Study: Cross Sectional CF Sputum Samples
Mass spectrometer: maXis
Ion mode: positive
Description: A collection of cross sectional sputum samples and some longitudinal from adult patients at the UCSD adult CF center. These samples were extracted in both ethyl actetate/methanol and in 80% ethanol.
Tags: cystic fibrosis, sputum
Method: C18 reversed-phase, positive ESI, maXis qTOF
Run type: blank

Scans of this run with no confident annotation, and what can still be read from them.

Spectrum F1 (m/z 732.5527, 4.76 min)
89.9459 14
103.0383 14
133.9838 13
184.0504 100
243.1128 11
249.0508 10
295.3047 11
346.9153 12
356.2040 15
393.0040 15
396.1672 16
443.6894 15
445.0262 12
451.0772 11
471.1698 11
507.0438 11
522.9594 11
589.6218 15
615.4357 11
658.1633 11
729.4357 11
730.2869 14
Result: Tentative composition C40H79NO8P+.

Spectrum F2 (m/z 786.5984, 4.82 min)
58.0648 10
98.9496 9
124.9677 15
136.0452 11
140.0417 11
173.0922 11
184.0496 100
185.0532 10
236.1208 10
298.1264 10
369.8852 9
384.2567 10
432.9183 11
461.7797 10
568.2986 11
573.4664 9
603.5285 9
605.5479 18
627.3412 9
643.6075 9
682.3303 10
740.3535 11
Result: Tentative composition C44H85NO8P+.
Annotated peaks: 58.0648: C3H8N+; 573.4664: C33H66O5P+; 605.5479: C39H73O4+

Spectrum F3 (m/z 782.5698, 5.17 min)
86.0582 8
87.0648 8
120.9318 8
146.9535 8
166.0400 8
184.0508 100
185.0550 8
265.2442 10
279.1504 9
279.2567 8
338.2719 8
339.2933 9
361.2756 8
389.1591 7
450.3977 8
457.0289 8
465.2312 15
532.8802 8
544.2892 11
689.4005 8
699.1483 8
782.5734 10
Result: Tentative composition C44H81NO8P+.

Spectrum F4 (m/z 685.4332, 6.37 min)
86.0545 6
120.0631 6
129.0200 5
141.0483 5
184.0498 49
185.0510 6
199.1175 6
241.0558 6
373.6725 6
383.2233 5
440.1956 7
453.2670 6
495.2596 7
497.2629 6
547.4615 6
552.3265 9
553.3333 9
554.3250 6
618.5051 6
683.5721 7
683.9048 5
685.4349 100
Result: Tentative composition C42H63NaO4P+. This ion alone may not settle the call.
